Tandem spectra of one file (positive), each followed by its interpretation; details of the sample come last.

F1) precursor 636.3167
- <10%: 299.144 197.100 [C11H17OS+] 121.101 [C9H13+] 214.126 [C11H20NOS+] 130.050 [C5H8NO3+]
- 10-40%: 76.022 [C2H6NS+] 173.118 [C9H17O3+] 308.092 157.122 [C9H17O2+] 155.107 [C9H15O2+] 139.112 [C9H15O+] 109.102 [C8H13+] 293.211 [C18H29O3+] 116.017 [C4H6NOS+] 144.012 [C5H6NO2S+] 233.059 125.096 [C8H13O+] 351.200 [C20H31O3S+] 115.058 [C6H11S+]
- >40%: 179.049 162.022 [C5H8NO3S+] 317.153
Call: Likely formula C28H49N3O11S ([M+H]+, ion C28H50N3O11S+). Class: Carboxylic acids and derivatives. Retention time: 428 s.

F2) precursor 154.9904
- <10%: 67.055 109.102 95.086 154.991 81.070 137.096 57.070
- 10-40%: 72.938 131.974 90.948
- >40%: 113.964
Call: Likely inorganic or metal-containing ion. Retention time: 432 s.

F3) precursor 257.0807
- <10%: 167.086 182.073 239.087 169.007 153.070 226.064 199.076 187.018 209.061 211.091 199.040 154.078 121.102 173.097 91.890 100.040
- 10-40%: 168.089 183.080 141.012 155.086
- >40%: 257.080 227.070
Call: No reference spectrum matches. Formula: undetermined. Mass differences fit CH2O to 227.070, C2H2O3 to 183.080. By mass alone: 155.086 C12H11+. Retention time: 433 s.

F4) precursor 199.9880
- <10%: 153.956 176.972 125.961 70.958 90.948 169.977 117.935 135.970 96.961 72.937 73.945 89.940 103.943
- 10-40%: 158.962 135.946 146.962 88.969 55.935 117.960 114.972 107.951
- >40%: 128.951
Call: Likely inorganic or metal-containing ion. Retention time: 434 s.

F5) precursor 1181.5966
- <10%: 69.034 [C4H5O+] 147.117 [C11H15+] 167.107 [C10H15O2+] 83.049 [C5H7O+] 417.338 [C27H45O3+] 111.044 [C6H7O2+]
- 10-40%: 255.211 [C19H27+] 71.050 [C4H7O+] 97.029 [C5H5O2+] 161.133 [C12H17+] 115.075 [C6H11O2+] 73.029 [C3H5O2+] 69.070 [C5H9+] 127.039 [C6H7O3+] 115.039 [C5H7O3+] 109.065 [C7H9O+] 147.065 [C6H11O4+] 145.050 [C6H9O4+] 57.034 [C3H5O+]
- >40%: 85.029 [C4H5O2+] 273.222 [C19H29O+] 129.055 [C6H9O3+]
Call: Tentatively CC1CCC2(OC1)OC1CC3C4CCC5CC(OC6OC(CO)C(OC7OC(CO)C(O)C(OC8OCC(O)C(O)C8O)C7OC7OC(CO)C(O)C(O)C7O)C(O)C6OC6OC(C)C(O)C(O)C6O)CCC5(C)C4CCC3(C)C1C2C or a related isomer (C56H92O26, [M+H]+). Class: Steroids and steroid derivatives. Retention time: 435 s.

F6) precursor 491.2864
- <10%: 91.890 137.096 [C9H13O+] 131.085 [C10H11+] 295.227 [C18H31O3+] 293.211 [C18H29O3+] 55.055 [C4H7+] 91.054 [C7H7+] 85.028 [C4H5O2+] 139.112 [C9H15O+] 183.118
- 10-40%: 275.202 67.055 [C5H7+] 97.101 [C7H13+] 107.086 [C8H11+] 133.102 [C10H13+] 125.096 [C8H13O+] 189.112 [C9H17O4+] 119.086 [C9H11+] 93.070 [C7H9+]
- >40%: 173.118 [C9H17O3+] 155.107 [C9H15O2+] 109.101 [C8H13+]
Call: Ion formula probably C24H43O10+. Another ion of the same compound would help confirm this. Retention time: 437 s.

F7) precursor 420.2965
- 10-40%: 275.201 [C18H27O2+] 349.237 [C21H33O4+] 177.128 [C12H17O+] 159.117 [C12H15+] 93.070 [C7H9+] 67.055 [C5H7+] 149.133 [C11H17+] 107.086 [C8H11+] 109.101 [C8H13+] 133.101 [C10H13+] 95.086 [C7H11+] 195.138 [C12H19O2+] 173.118 [C9H17O3+] 79.055 [C6H7+] 119.086 [C9H11+] 121.101 [C9H13+] 367.248 [C21H35O5+] 83.086 [C6H11+] 147.117 [C11H15+]
- >40%: 269.175 229.144 [C12H21O4+] 81.070 [C6H9+]
Call: Likely formula C21H38O7 ([M+NH4]+, ion C21H42NO7+). Retention time: 441 s.

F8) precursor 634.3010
- 10-40%: 291.196 [C18H27O3+] 76.022 [C2H6NS+] 348.199 [C20H30NO2S+] 233.059 357.148 [C16H25N2O5S+] 469.237 [C23H37N2O6S+] 367.195 [C20H31O4S+] 323.169 231.043 [C8H11N2O4S+] 285.127 349.184 [C20H29O3S+] 116.017 [C4H6NOS+] 177.033 144.012 [C5H6NO2S+] 384.221 [C20H34NO4S+] 309.206 [C18H29O4+] 308.092 130.050 [C5H8NO3+]
- >40%: 487.248 [C23H39N2O7S+] 179.049 162.022 [C5H8NO3S+] 366.210 [C20H32NO3S+]
Call: Likely formula C28H47N3O11S ([M+H]+, ion C28H48N3O11S+). Class: Carboxylic acids and derivatives. Retention time: 443 s.

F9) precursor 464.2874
- <10%: 173.117 [C9H17O3+] 155.107 [C9H15O2+] 152.057 293.212 109.101 69.070 57.070
- 10-40%: 464.288 [C23H38N5O5+ precursor] 139.112 [C9H15O+]
- >40%: 136.062 [C5H6N5+]
Call: Likely formula C23H37N5O5 ([M+H]+, ion C23H38N5O5+). Retention time: 444 s.

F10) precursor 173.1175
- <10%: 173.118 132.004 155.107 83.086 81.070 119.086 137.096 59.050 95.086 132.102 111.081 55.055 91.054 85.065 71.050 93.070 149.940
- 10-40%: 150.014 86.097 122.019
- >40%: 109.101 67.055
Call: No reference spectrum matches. Formula: undetermined. Mass differences fit CH2O2 + H2O to 109.101. By mass alone: 155.107 C9H15O2+, 109.101 C8H13+, 83.086 C6H11+, 81.070 C6H9+, 67.055 C5H7+, 59.050 C3H7O+. Retention time: 451 s.

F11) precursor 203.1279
- <10%: 67.055 [C5H7+] 81.070 [C6H9+] 79.054 [C6H7+] 157.123 [C9H17O2+] 93.070 [C7H9+] 86.097 147.080 69.034 [C4H5O+] 185.117 [C10H17O3+] 147.117 171.101 [C9H15O3+] 109.101 69.070 189.113
- 10-40%: 107.086 [C8H11+] 203.128 [C10H19O4+ precursor] 135.081 [C9H11O+] 83.086 [C6H11+] 55.055 [C4H7+] 153.091 [C9H13O2+]
- >40%: 125.096 [C8H13O+] 97.101 [C7H13+]
Call: Tentatively COC(=O)CCCCCCCC(=O)O (C10H18O4, [M+H]+). Retention time: 451 s.
Possible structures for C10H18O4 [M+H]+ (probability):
  66% COC(=O)CCCCCCCC(=O)O
  9% Sebacic acid, O=C(O)CCCCCCCCC(=O)O
  25% other

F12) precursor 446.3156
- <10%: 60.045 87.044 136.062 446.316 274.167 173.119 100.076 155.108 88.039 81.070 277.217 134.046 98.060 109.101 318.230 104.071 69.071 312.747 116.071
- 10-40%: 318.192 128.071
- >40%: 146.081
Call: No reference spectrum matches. Formula: undetermined. By mass alone: 146.081 C6H12NO3+, 136.062 C5H6N5+, 128.071 C6H10NO2+, 87.044 C4H7O2+, 60.045 C2H6NO+. Retention time: 453 s.

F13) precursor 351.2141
- <10%: 135.117 [C10H15+] 91.054 [C7H7+]
- 10-40%: 277.217 [C18H29O2+] 81.070 [C6H9+] 67.055 [C5H7+] 71.086 [C5H11+] 93.070 [C7H9+] 161.133 [C12H17+] 95.086 [C7H11+] 107.086 [C8H11+] 119.086 [C9H11+] 259.206 [C18H27O+] 109.101 [C8H13+] 147.117 [C11H15+] 99.081 [C6H11O+] 121.101 [C9H13+] 133.101 [C10H13+] 79.055 [C6H7+] 105.070 [C8H9+] 69.070 [C5H9+] 151.112 [C10H15O+]
- >40%: 351.215 [C18H32NaO5+ precursor]
Call: Ion formula probably C18H32NaO5+. Another ion of the same compound would help confirm this. Retention time: 458 s.

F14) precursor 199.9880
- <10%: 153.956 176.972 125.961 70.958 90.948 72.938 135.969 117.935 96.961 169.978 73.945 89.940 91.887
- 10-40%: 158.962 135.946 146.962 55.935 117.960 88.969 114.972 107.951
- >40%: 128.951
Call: Likely inorganic or metal-containing ion. Retention time: 458 s.

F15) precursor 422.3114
- <10%: 107.086 [C8H11+] 109.101 [C8H13+] 95.086 [C7H11+] 133.101 [C10H13+] 121.101 [C9H13+] 83.086 [C6H11+] 135.117 [C10H15+] 369.264 [C21H37O5+] 173.118 [C9H17O3+] 99.081 [C6H11O+]
- 10-40%: 229.144 [C12H21O4+] 149.133 [C11H17+] 177.128 [C12H17O+] 81.070 [C6H9+] 159.117 [C12H15+] 351.254 [C21H35O4+] 67.055 [C5H7+] 93.070 [C7H9+] 277.217 [C18H29O2+] 195.138 [C12H19O2+] 179.143 [C12H19O+]
- >40%: 269.175
Call: Ion formula probably C21H44NO7+. Retention time: 463 s.

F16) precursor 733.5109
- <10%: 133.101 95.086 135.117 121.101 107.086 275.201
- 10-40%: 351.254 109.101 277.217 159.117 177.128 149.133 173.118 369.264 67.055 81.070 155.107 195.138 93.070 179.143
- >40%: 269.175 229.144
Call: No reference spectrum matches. Tentative formulas, best first: C39H73O12+ 0.70. The first would be C39H72O12 as [M+H]+. Assuming C39H73O12+: fragments: 369.264 C21H37O5+, 351.254 C21H35O4+, 277.217 C18H29O2+, 275.201 C18H27O2+, 269.175 C15H25O4+, 229.144 C12H21O4+, 195.138 C12H19O2+, 179.143 C12H19O+, 177.128 C12H17O+, 173.118 C9H17O3+, 159.117 C12H15+, 155.107 C9H15O2+, 149.133 C11H17+, 135.117 C10H15+, 133.101 C10H13+, 121.101 C9H13+, 109.101 C8H13+, 107.086 C8H11+, 95.086 C7H11+, 93.070 C7H9+, 81.070 C6H9+, 67.055 C5H7+. Retention time: 465 s.

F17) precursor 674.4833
- <10%: 125.096 [C8H13O+] 121.101 [C9H13+] 135.117 [C10H15+] 149.096 [C10H13O+] 95.086 [C7H11+]
- 10-40%: 293.211 [C18H29O3+] 173.118 [C9H17O3+] 149.133 [C11H17+] 81.070 [C6H9+] 107.086 [C8H11+] 155.107 [C9H15O2+] 133.101 [C10H13+] 159.117 [C12H15+] 67.055 [C5H7+] 93.070 [C7H9+] 109.101 [C8H13+] 257.190 [C18H25O+] 189.113 [C9H17O4+] 177.128 [C12H17O+]
- >40%: 275.201 [C18H27O2+] 195.138 [C12H19O2+] 213.149 [C12H21O3+]
Call: Likely formula C36H64O10 ([M+NH4]+, ion C36H68NO10+). Retention time: 466 s.

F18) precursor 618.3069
- <10%: 125.097 [C8H13O+] 177.033 137.096 [C9H13O+] 151.058 [C9H11S+] 275.202 369.209 212.111 [C11H18NOS+] 187.079 [C9H15O2S+] 247.207 [C17H27O+] 151.111 [C10H15O+] 130.050 [C5H8NO3+] 386.238 471.251
- 10-40%: 76.022 [C2H6NS+] 233.061 [C16H9O2+] 308.091 [C10H18N3O6S+] 116.017 [C4H6NOS+] 144.012 [C5H6NO2S+] 169.068 [C9H13OS+]
- >40%: 179.049 162.022 [C5H8NO3S+] 293.212 [C18H29O3+]
Call: Likely formula C28H47N3O10S ([M+H]+, ion C28H48N3O10S+). Class: Carboxylic acids and derivatives. Retention time: 472 s.

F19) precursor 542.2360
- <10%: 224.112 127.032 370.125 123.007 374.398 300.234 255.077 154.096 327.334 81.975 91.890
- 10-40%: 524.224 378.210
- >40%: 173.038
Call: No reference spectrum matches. Formula: undetermined. Retention time: 474 s.

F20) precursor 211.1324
- 10-40%: 137.060 [C8H9O2+] 193.122 [C12H17O2+] 141.055 [C7H9O3+] 146.961 83.086 [C6H11+] 95.049 [C6H7O+] 133.101 [C10H13+] 81.070 [C6H9+] 211.131 [C12H19O3+ precursor] 147.117 [C11H15+] 123.117 [C9H15+] 175.112 [C12H15O+] 157.102 [C12H13+] 119.086 [C9H11+] 83.049 [C5H7O+] 57.070 [C4H9+] 91.054 [C7H7+] 175.149 125.060 [C7H9O2+] 105.070 [C8H9+]
- >40%: 128.951 81.034 [C5H5O+]
Call: Likely formula C12H18O3 ([M+H]+, ion C12H19O3+). Retention time: 476 s.
Possible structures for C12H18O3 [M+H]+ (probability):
  28% 2-furan-octanoic acid, O=C(O)CCCCCCCc1ccco1
  72% other

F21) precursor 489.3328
- <10%: 132.081 [C9H10N+] 156.139 [C9H18NO+] 60.045 [C2H6NO+] 72.045 173.119 244.154 155.107 156.081 139.112 174.092 58.066 293.212 346.258 185.107 109.101 226.145 346.202
- 10-40%: 203.118 [C12H15N2O+] 375.228 [C21H31N2O4+] 489.333 [C28H45N2O5+ precursor] 186.091 [C12H12NO+]
- >40%: 144.081 [C10H10N+]
Call: Likely formula C28H44N2O5 ([M+H]+, ion C28H45N2O5+). Retention time: 476 s.

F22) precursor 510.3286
- <10%: 151.112 [C10H15O+] 123.117 [C9H15+] 163.112 [C11H15O+] 169.123 [C10H17O2+] 297.242 [C18H33O3+] 161.133 [C12H17+] 179.143 [C12H19O+] 95.086 [C7H11+] 67.055 [C5H7+] 109.101 [C8H13+] 121.101 [C9H13+] 319.228 261.222 [C18H29O+]
- 10-40%: 277.217 [C18H29O2+] 313.238 [C18H33O4+] 85.029 [C4H5O2+] 141.128 [C9H17O+] 71.086 [C5H11+] 81.070 [C6H9+] 279.234 99.081 [C6H11O+]
- >40%: 295.227
Call: Likely formula C24H44O10 ([M+NH4]+, ion C24H48NO10+). Retention time: 478 s.

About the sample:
Instrument: Q Exactive
Extract: methanol-water 1:1
Method: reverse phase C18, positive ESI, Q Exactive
Material: Tomato
Dataset: Burger ingredients common human diet
